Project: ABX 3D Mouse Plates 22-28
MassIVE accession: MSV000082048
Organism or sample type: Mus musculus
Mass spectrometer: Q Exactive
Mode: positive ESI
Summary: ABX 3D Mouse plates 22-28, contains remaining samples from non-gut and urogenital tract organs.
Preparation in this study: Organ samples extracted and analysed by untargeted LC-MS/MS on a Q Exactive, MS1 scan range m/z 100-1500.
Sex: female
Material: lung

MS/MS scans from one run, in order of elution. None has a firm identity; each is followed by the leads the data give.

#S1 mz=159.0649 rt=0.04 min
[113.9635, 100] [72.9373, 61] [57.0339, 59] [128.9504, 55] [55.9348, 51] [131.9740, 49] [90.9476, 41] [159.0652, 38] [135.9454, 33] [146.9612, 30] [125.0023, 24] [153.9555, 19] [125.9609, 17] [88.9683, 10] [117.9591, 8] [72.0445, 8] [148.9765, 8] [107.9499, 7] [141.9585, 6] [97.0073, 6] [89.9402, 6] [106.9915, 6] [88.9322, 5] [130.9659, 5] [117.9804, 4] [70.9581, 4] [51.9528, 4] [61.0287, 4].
Ion formula probably C7H11O4+. A better scan would help confirm this. Some main peaks are unassigned, so the spectrum may be mixed.

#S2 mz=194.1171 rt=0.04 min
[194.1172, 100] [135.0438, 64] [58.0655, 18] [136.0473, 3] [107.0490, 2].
Tentatively (4-carboxyphenyl)methyl-trimethylazanium, C[N+](C)(C)Cc1ccc(C(=O)O)cc1 (C11H16NO2, [M]+). Estimated probability 0.58.
Peak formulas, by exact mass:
194.1172 = C11H16NO2+ (precursor)
135.0438 = C8H7O2+ (loss of C3H9N)
58.0655 = C3H8N+ (loss of C8H8O2)
Chance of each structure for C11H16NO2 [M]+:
(4-carboxyphenyl)methyl-trimethylazanium, C[N+](C)(C)Cc1ccc(C(=O)O)cc1: 58%
(3-carboxyphenyl)methyl-trimethylazanium, C[N+](C)(C)Cc1cccc(C(=O)O)c1: 6%
other: 36%

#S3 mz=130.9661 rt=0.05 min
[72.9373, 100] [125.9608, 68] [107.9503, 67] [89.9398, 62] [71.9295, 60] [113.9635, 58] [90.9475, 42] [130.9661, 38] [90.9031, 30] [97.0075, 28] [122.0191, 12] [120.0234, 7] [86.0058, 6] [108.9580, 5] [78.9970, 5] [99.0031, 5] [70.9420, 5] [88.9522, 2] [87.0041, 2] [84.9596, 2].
Likely iron adduct ion: FeC2H5NO2+. Estimated probability 0.97.

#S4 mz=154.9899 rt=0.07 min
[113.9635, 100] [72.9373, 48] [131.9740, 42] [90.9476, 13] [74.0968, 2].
Likely inorganic or metal-containing ion. Estimated probability 0.80.

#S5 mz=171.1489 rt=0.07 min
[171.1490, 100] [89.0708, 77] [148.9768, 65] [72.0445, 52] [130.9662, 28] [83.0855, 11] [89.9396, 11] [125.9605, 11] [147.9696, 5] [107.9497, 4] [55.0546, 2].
Tentatively 3-Cyclohexyl-1,1-dimethylurea, CN(C)C(=O)NC1CCCCC1 (C9H18N2O, [M+H]+). Estimated probability 0.60.
Peak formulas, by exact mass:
171.1490 = C9H19N2O+ (precursor)
89.0708 = C3H9N2O+ (loss of C6H10)
83.0855 = C6H11+ (loss of C3H8N2O)
72.0445 = C3H6NO+ (loss of C6H13N)
Chance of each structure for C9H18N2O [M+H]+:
3-Cyclohexyl-1,1-dimethylurea, CN(C)C(=O)NC1CCCCC1: 60%
other: 40%

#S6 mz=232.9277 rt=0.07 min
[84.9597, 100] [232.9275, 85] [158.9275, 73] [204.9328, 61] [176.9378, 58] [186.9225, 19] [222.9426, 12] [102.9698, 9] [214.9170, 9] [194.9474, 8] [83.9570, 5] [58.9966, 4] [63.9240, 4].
Likely inorganic or metal-containing ion. Estimated probability 0.80.

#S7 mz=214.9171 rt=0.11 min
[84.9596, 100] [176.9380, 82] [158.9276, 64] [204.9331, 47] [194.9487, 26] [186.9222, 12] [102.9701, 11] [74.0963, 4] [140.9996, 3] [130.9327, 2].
Likely inorganic or metal-containing ion. Estimated probability 0.80.

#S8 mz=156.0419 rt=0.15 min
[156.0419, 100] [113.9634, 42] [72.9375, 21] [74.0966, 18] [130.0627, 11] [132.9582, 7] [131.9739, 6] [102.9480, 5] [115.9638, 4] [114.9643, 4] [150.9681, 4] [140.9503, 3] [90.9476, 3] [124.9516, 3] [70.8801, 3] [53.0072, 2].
Likely inorganic or metal-containing ion. A better scan would help confirm this. Estimated probability 0.78.

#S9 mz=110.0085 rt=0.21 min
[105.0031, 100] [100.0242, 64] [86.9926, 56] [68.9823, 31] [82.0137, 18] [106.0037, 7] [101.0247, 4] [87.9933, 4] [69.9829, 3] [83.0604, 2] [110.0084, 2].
Likely magnesium adduct ion: MgC3H4NO2+. Estimated probability 0.96.

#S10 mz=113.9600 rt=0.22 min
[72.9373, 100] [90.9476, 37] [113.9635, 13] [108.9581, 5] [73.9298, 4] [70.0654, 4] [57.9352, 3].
Likely inorganic or metal-containing ion. Estimated probability 0.80.

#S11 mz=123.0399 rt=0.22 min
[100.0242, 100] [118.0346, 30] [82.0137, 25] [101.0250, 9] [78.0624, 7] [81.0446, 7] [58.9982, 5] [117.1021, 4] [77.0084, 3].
Likely magnesium adduct ion: MgC4H7N2O+. Estimated probability 0.89.

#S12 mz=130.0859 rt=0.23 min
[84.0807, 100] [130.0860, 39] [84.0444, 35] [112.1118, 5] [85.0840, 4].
Tentatively Pipecolic acid, O=C(O)C1CCCCN1 (C6H11NO2, [M+H]+). Estimated probability 0.70.
Peak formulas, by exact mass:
130.0860 = C6H12NO2+ (precursor)
84.0807 = C5H10N+ (loss of CH2O2)
84.0444 = C4H6NO+ (loss of C2H6O)
Chance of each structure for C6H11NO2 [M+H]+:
Pipecolic acid, O=C(O)C1CCCCN1: 70%
other: 30%

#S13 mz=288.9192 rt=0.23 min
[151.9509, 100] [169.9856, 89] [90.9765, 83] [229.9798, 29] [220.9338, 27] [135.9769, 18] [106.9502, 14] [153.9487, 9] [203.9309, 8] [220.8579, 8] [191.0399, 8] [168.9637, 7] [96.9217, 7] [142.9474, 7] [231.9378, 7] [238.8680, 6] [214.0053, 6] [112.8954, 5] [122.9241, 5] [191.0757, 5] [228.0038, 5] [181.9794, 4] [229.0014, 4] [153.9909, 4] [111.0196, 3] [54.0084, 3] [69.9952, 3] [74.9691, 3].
Likely inorganic or metal-containing ion. Estimated probability 0.80.

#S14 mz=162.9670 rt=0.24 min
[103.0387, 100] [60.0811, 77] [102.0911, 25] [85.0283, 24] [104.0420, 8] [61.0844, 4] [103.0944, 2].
Likely inorganic or metal-containing ion. A better scan would help confirm this. Estimated probability 0.78.

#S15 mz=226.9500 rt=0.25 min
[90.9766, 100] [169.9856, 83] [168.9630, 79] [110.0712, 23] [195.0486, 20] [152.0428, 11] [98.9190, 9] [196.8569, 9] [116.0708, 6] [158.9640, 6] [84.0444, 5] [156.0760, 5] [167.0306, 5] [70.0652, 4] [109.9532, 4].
Likely inorganic or metal-containing ion. A better scan would help confirm this. Estimated probability 0.75.

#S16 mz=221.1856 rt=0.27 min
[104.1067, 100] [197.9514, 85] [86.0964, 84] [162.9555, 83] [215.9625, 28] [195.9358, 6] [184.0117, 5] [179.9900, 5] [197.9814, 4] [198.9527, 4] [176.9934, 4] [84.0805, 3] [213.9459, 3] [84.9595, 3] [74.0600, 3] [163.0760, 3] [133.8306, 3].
Fragments with one fitting formula: 104.1067 C5H14NO+, 86.0964 C5H12N+. Commonly read as 104.1067 (choline), 86.0964 (leucine or isoleucine immonium), though other structures fit.

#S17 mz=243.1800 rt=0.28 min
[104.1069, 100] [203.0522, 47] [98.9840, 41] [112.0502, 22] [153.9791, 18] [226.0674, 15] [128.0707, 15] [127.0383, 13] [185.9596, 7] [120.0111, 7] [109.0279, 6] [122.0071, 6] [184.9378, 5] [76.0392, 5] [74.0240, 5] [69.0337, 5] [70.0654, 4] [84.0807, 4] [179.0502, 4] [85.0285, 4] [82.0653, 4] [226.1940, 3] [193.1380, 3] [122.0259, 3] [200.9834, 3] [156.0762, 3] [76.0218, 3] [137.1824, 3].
Fragments with one fitting formula: 128.0707 C6H10NO2+, 112.0502 C4H6N3O+, 104.1069 C5H14NO+, 76.0392 C2H6NO2+. Commonly read as 104.1069 (choline), though other structures fit.

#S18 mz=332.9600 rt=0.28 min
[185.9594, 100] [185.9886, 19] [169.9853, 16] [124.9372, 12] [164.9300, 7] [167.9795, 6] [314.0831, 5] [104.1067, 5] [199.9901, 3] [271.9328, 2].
Likely inorganic or metal-containing ion. Estimated probability 0.80.

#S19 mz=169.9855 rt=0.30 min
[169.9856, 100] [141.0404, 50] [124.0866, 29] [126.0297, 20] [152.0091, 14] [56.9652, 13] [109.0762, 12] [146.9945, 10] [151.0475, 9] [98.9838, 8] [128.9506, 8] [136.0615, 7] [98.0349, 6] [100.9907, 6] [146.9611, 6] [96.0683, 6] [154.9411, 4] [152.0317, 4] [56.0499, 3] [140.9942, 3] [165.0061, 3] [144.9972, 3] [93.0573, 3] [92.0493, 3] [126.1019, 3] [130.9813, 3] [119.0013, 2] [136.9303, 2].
Likely inorganic or metal-containing ion. A better scan would help confirm this. Estimated probability 0.78.
